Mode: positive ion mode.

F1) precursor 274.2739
**Vs [>70%]** 274.2739 [precursor]
**M [10-30%]** 88.0757 [C4H10NO+], 113.0597, 193.1225, 221.1171
**W [<10%]** 57.0703 [C4H9+], 61.0400, 69.0700 [C5H9+], 70.0653 [C4H8N+], 101.0597 [C5H9O2+], 106.0865 [C4H12NO2+], 107.0853 [C8H11+], 111.0803 [C7H11O+], 151.1124, 196.2345, 211.1327, 214.1375, 256.2630 [C16H34NO+ loss of H2O]
Annotation?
Composition C16H36NO2+; not identified further. RT = 3.7 min.
Possible structures (probability): Palmitic acid, CCCCCCCCCCCCCCCC(=O)O as [M+NH4]+, p=0.30; Lauryldiethanolamine, CCCCCCCCCCCCN(CCO)CCO as [M+H]+, p=0.18; none of these, p=0.52

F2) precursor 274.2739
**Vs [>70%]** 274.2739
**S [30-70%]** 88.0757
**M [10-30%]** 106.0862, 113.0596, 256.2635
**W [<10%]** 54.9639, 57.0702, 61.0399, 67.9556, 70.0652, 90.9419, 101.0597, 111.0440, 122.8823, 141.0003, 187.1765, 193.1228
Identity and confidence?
Tentatively Lauryldiethanolamine, CCCCCCCCCCCCN(CCO)CCO or a related isomer (C16H35NO2, [M+H]+). RT = 3.7 min

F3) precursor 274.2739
**Vs [>70%]** 274.2737 [precursor]
**M [10-30%]** 57.0703 [C4H9+], 88.0756 [C4H10NO+], 101.0597 [C5H9O2+], 106.0864 [C4H12NO2+], 113.0597
**W [<10%]** 61.0400, 69.0700 [C5H9+], 103.1376, 111.0440, 111.0802 [C7H11O+], 129.8957, 141.0006, 151.1115, 158.0272, 193.1225, 256.2633 [C16H34NO+ loss of H2O], 270.1097
Annotation?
Likely formula C16H35NO2 ([M+H]+, ion C16H36NO2+). RT = 3.7 min.
Possible structures (probability): Lauryldiethanolamine, CCCCCCCCCCCCN(CCO)CCO as [M+H]+, p=0.43; Palmitic acid, CCCCCCCCCCCCCCCC(=O)O as [M+NH4]+, p=0.14; none of these, p=0.43

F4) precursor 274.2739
**Vs [>70%]** 274.2738 [precursor]
**M [10-30%]** 88.0757 [C4H10NO+], 106.0862 [C4H12NO2+], 113.0597
**W [<10%]** 61.0399, 67.0682, 70.0652 [C4H8N+], 71.0854 [C5H11+], 85.0647 [C5H9O+], 101.0596 [C5H9O2+], 105.0282, 109.1013 [C8H13+], 111.0442, 111.0803 [C7H11O+], 161.8117, 168.0473, 193.1222, 256.2632 [C16H34NO+ loss of H2O]
Identity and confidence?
Tentatively Lauryldiethanolamine, CCCCCCCCCCCCN(CCO)CCO or a related isomer (C16H35NO2, [M+H]+). RT = 3.7 min.
Possible structures (probability): Lauryldiethanolamine, CCCCCCCCCCCCN(CCO)CCO as [M+H]+, p=0.57; Palmitic acid, CCCCCCCCCCCCCCCC(=O)O as [M+NH4]+, p=0.31; none of these, p=0.12

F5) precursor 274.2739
**Vs [>70%]** 274.2738 [precursor]
**M [10-30%]** 88.0755 [C4H10NO+], 106.0862 [C4H12NO2+], 111.0804 [C7H11O+], 113.0597, 256.2638 [C16H34NO+ loss of H2O]
**W [<10%]** 57.0703 [C4H9+], 61.0400, 95.0858 [C7H11+], 101.0597 [C5H9O2+], 102.0913 [C5H12NO+], 109.1012 [C8H13+], 143.1274, 151.1117, 168.9918, 193.1229, 218.1174, 221.1173
Best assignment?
Composition C16H36NO2+; not identified further. RT = 3.8 min.
Possible structures for C16H32O2 [M+NH4]+ (probability): Palmitic acid, CCCCCCCCCCCCCCCC(=O)O, p=0.30; none of these, p=0.70

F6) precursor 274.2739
**Vs [>70%]** 274.2738 [precursor]
**M [10-30%]** 88.0758 [C4H10NO+], 106.0862 [C4H12NO2+], 113.0596, 256.2634 [C16H34NO+ loss of H2O]
**W [<10%]** 57.0553, 57.0703 [C4H9+], 61.0399, 70.0653 [C4H8N+], 71.0856 [C5H11+], 71.9397, 101.0598 [C5H9O2+], 111.0803 [C7H11O+], 147.0606, 158.0272, 193.1219, 193.9831, 221.1165
What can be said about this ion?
Tentatively Lauryldiethanolamine, CCCCCCCCCCCCN(CCO)CCO or a related isomer (C16H35NO2, [M+H]+). RT = 3.8 min.
Possible structures (probability): Lauryldiethanolamine, CCCCCCCCCCCCN(CCO)CCO as [M+H]+, p=0.43; Palmitic acid, CCCCCCCCCCCCCCCC(=O)O as [M+NH4]+, p=0.25; none of these, p=0.32

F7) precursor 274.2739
**Vs [>70%]** 274.2738 [precursor]
**M [10-30%]** 57.0703 [C4H9+], 88.0757 [C4H10NO+], 106.0864 [C4H12NO2+], 113.0596
**W [<10%]** 61.0399, 71.0856 [C5H11+], 95.0854 [C7H11+], 101.0597 [C5H9O2+], 102.0913 [C5H12NO+], 111.0439, 111.0804 [C7H11O+], 113.1465, 153.8020, 193.1220, 218.1178, 230.1756, 256.2632 [C16H34NO+ loss of H2O]
What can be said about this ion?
Tentatively Lauryldiethanolamine, CCCCCCCCCCCCN(CCO)CCO or a related isomer (C16H35NO2, [M+H]+). RT = 3.8 min.
Possible structures (probability): Lauryldiethanolamine, CCCCCCCCCCCCN(CCO)CCO as [M+H]+, p=0.57; Palmitic acid, CCCCCCCCCCCCCCCC(=O)O as [M+NH4]+, p=0.30; none of these, p=0.13

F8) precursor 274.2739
**Vs [>70%]** 274.2739 [precursor]
**M [10-30%]** 57.0703 [C4H9+], 70.0653 [C4H8N+], 88.0757 [C4H10NO+], 106.0863 [C4H12NO2+], 218.1178, 256.2632 [C16H34NO+ loss of H2O]
**W [<10%]** 61.0400, 82.0289, 87.9922, 101.0597 [C5H9O2+], 102.0915 [C5H12NO+], 111.0804 [C7H11O+], 113.0596, 116.0224, 193.1229, 251.2975, 259.0015
Annotation?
Tentatively Lauryldiethanolamine, CCCCCCCCCCCCN(CCO)CCO or a related isomer (C16H35NO2, [M+H]+). RT = 3.8 min.
Possible structures (probability): Lauryldiethanolamine, CCCCCCCCCCCCN(CCO)CCO as [M+H]+, p=0.43; Palmitic acid, CCCCCCCCCCCCCCCC(=O)O as [M+NH4]+, p=0.24; none of these, p=0.33

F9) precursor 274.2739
**Vs [>70%]** 274.2739 [precursor]
**S [30-70%]** 218.1173
**M [10-30%]** 88.0757 [C4H10NO+], 101.0597 [C5H9O2+], 106.0864 [C4H12NO2+], 113.0595, 256.2633 [C16H34NO+ loss of H2O]
**W [<10%]** 57.0703 [C4H9+], 61.0399, 73.0230, 81.9605, 102.0912 [C5H12NO+], 137.0966, 151.1114, 193.1224, 272.1717
Which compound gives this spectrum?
Composition C16H36NO2+; not identified further. Class: Organonitrogen compounds. RT = 3.8 min

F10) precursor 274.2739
**Vs [>70%]** 274.2739 [precursor]
**S [30-70%]** 218.1175
**M [10-30%]** 57.0703 [C4H9+], 88.0757, 106.0863, 256.2631 [C16H34NO+ loss of H2O]
**W [<10%]** 60.0448, 61.0399, 70.0653, 71.0856 [C5H11+], 82.0287, 102.0914, 111.0439, 111.0801 [C7H11O+], 113.0596, 179.9153, 193.1224, 230.2486 [C14H32NO+ loss of C2H4O]
Annotation?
Composition C16H36NO2+; not identified further. RT = 3.9 min

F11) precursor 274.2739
**Vs [>70%]** 274.2739 [precursor]
**S [30-70%]** 218.1176
**M [10-30%]** 57.0703 [C4H9+], 60.0448 [C2H6NO+], 70.0652 [C4H8N+], 82.0288, 88.0756 [C4H10NO+], 106.0862 [C4H12NO2+], 256.2636 [C16H34NO+ loss of H2O]
**W [<10%]** 61.0399, 67.0544 [C5H7+], 81.0699 [C6H9+], 101.0596 [C5H9O2+], 102.0913 [C5H12NO+], 111.0803 [C7H11O+], 155.1152, 193.1232, 211.1325
Identity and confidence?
Composition C16H36NO2+; not identified further. RT = 3.9 min.
Possible structures for C16H32O2 [M+NH4]+ (probability): Palmitic acid, CCCCCCCCCCCCCCCC(=O)O, p=0.12; none of these, p=0.88

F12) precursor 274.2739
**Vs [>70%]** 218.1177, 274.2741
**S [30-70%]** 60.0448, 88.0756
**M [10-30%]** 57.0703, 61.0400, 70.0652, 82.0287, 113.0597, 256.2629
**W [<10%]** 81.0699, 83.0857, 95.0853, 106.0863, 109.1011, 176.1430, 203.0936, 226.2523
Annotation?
Composition C16H36NO2+; not identified further. RT = 3.9 min

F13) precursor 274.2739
**Vs [>70%]** 60.0448 [C2H6NO+], 218.1175
**S [30-70%]** 274.2739 [precursor]
**M [10-30%]** 57.0703 [C4H9+], 69.0700 [C5H9+], 81.0699 [C6H9+], 95.0854 [C7H11+], 109.1011 [C8H13+], 111.0804 [C7H11O+], 113.0596, 256.2634 [C16H34NO+ loss of H2O]
**W [<10%]** 61.0400, 70.0653 [C4H8N+], 83.0855 [C6H11+], 97.1013 [C7H13+], 151.1118, 175.1122, 221.1169
Annotation?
Composition C16H36NO2+; not identified further. RT = 3.9 min.
Possible structures for C16H32O2 [M+NH4]+ (probability): Palmitic acid, CCCCCCCCCCCCCCCC(=O)O, p=0.12; none of these, p=0.88

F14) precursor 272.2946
**Vs [>70%]** 100.0757
**M [10-30%]** 57.0703 [C4H9+], 67.0544 [C5H7+], 69.0700 [C5H9+], 71.0491 [C4H7O+], 71.0856 [C5H11+], 81.0699 [C6H9+], 83.0855 [C6H11+], 95.0855 [C7H11+], 109.1012 [C8H13+], 127.1118 [C8H15O+], 151.1118, 254.2477
**W [<10%]** 60.0447 [C2H6NO+], 93.0699, 97.1012 [C7H13+], 107.0854, 121.1011
Which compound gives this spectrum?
Composition C17H38NO+; not identified further. A better scan would help confirm this. RT = 3.9 min

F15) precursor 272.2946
**Vs [>70%]** 100.0756
**S [30-70%]** 57.0703 [C4H9+]
**M [10-30%]** 58.0655 [C3H8N+], 60.0448 [C2H6NO+], 67.0544 [C5H7+], 69.0700 [C5H9+], 71.0856 [C5H11+], 81.0699 [C6H9+], 83.0855 [C6H11+], 85.1012 [C6H13+], 95.0855 [C7H11+], 109.1012 [C8H13+], 121.1013, 135.1166
**W [<10%]** 55.0547 [C4H7+], 56.0499 [C3H6N+], 71.0493 [C4H7O+], 127.1114 [C8H15O+]
Annotation?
Likely formula C17H37NO ([M+H]+, ion C17H38NO+). A better scan would help confirm this. RT = 3.9 min

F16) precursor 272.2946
**Vs [>70%]** 100.0756
**S [30-70%]** 60.0447 [C2H6NO+], 81.0698 [C6H9+], 95.0855 [C7H11+], 254.2479
**M [10-30%]** 57.0703 [C4H9+], 58.0655 [C3H8N+], 67.0545 [C5H7+], 69.0700 [C5H9+], 71.0492 [C4H7O+], 71.0856 [C5H11+], 83.0854 [C6H11+], 104.0705, 109.1014 [C8H13+]
**W [<10%]** 55.0547 [C4H7+], 97.0649, 107.0855, 125.0959
Identity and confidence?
Likely formula C17H37NO ([M+H]+, ion C17H38NO+). A better scan would help confirm this. RT = 4.0 min

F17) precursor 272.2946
**Vs [>70%]** 100.0757
**S [30-70%]** 60.0447 [C2H6NO+]
**M [10-30%]** 55.0547 [C4H7+], 56.0499 [C3H6N+], 57.0703 [C4H9+], 58.0655 [C3H8N+], 67.0543 [C5H7+], 69.0701 [C5H9+], 71.0856 [C5H11+], 81.0699 [C6H9+], 83.0855 [C6H11+], 95.0854 [C7H11+], 97.1012 [C7H13+], 104.0705, 107.0855, 254.2476
**W [<10%]** 109.1012 [C8H13+], 228.2320 [C14H30NO+ loss of C3H8]
Identity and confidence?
Likely formula C17H37NO ([M+H]+, ion C17H38NO+). A better scan would help confirm this. RT = 4.0 min

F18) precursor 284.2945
**Vs [>70%]** 107.0855 [C8H11+]
**S [30-70%]** 85.0648 [C5H9O+], 207.1742
**M [10-30%]** 57.0703 [C4H9+], 89.0596, 189.1637, 284.2952 [precursor]
**W [<10%]** 62.9820, 69.0701 [C5H9+], 81.0699 [C6H9+], 81.9993, 97.9362, 105.0698, 144.8114, 171.0135, 220.0584
Which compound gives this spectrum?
Composition C18H38NO+; not identified further. A better scan would help confirm this. RT = 4.0 min

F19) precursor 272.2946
**Vs [>70%]** 100.0756
**S [30-70%]** 60.0447 [C2H6NO+]
**M [10-30%]** 56.0499 [C3H6N+], 57.0702 [C4H9+], 58.0655 [C3H8N+], 67.0544 [C5H7+], 69.0700 [C5H9+], 71.0856 [C5H11+], 81.0699 [C6H9+], 83.0854 [C6H11+], 85.1012 [C6H13+], 95.0855 [C7H11+], 97.1012 [C7H13+], 228.2320 [C14H30NO+ loss of C3H8], 254.2474
**W [<10%]** 104.0705, 109.1014 [C8H13+], 121.1011
Annotation?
Likely formula C17H37NO ([M+H]+, ion C17H38NO+). A better scan would help confirm this. RT = 4.0 min

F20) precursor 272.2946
**Vs [>70%]** 254.2842 [C17H36N+ loss of H2O]
**M [10-30%]** 55.0547 [C4H7+], 57.0703 [C4H9+], 67.0544 [C5H7+], 69.0701 [C5H9+], 71.0856 [C5H11+], 81.0700 [C6H9+], 83.0855 [C6H11+], 85.1011 [C6H13+], 97.1012 [C7H13+]
**W [<10%]** 58.0655 [C3H8N+], 95.0856 [C7H11+], 109.1010 [C8H13+], 111.1168 [C8H15+]
Which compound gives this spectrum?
Tentatively the lipid SPB 17:0;O (C17H37NO, [M+H]+). RT = 4.1 min

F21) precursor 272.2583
**Vs [>70%]** 254.2841
**M [10-30%]** 57.0703 [C4H9+], 69.0700 [C5H9+], 71.0855 [C5H11+], 83.0855 [C6H11+], 97.1012 [C7H13+]
**W [<10%]** 55.0547 [C4H7+], 85.1012 [C6H13+], 95.0855 [C7H11+], 100.0757 [C5H10NO+]
What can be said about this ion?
Composition C16H34NO2+; not identified further. RT = 4.1 min

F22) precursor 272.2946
**Vs [>70%]** 254.2840 [C17H36N+ loss of H2O]
**M [10-30%]** 55.0546 [C4H7+], 57.0703 [C4H9+], 69.0700 [C5H9+], 71.0856 [C5H11+], 83.0855 [C6H11+], 97.1012 [C7H13+]
**W [<10%]** 81.0699 [C6H9+], 85.1012 [C6H13+], 95.0854 [C7H11+]
Identity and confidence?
Tentatively the lipid SPB 17:0;O (C17H37NO, [M+H]+). RT = 4.1 min

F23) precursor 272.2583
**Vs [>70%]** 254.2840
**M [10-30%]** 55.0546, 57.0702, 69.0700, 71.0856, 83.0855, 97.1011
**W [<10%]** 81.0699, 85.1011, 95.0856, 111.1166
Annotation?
Composition C16H34NO2+; not identified further. Much of the strong signal is not assigned to this ion. RT = 4.1 min

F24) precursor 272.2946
**Vs [>70%]** 254.2841 [C17H36N+ loss of H2O]
**M [10-30%]** 55.0547 [C4H7+], 57.0703 [C4H9+], 69.0700 [C5H9+], 71.0856 [C5H11+], 83.0855 [C6H11+], 97.1012 [C7H13+]
**W [<10%]** 58.0655 [C3H8N+], 60.0447 [C2H6NO+], 81.0698 [C6H9+], 85.1012 [C6H13+], 242.2478 [C15H32NO+ loss of C2H6], 254.2481
Annotation?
Tentatively the lipid SPB 17:0;O (C17H37NO, [M+H]+). RT = 4.1 min

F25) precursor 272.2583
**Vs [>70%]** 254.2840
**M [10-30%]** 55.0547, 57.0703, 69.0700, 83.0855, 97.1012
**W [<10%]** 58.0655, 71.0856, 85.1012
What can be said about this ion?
Composition C16H34NO2+; not identified further. Much of the strong signal is not assigned to this ion. RT = 4.1 min

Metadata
Organism listed for the study: Bacteroidetes
Instrument: Q Exactive
Preparation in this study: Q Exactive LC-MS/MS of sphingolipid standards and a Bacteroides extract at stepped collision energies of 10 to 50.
Sample: genotype: wild type; method: MS/MS collision energy 20
Study: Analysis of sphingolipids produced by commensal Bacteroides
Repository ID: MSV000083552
